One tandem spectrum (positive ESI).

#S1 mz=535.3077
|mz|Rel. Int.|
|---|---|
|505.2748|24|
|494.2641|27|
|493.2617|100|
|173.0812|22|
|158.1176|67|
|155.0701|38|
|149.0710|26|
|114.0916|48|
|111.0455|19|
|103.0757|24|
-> Tentative composition C24H48NaO11+. This scan alone may not settle the call. Retention time: 3.6 min.

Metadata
Organism or sample type: Homo sapiens
Mass spectrometer: Q Exactive
Preparation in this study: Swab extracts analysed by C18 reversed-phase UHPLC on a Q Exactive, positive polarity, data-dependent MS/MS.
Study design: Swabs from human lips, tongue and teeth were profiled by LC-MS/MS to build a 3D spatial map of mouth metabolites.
Method: C18 RP-UHPLC, Q Exactive, positive mode
Material: mouth swab
Dataset: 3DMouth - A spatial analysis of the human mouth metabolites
Keywords: Human, Swab, Mouth, Teeth
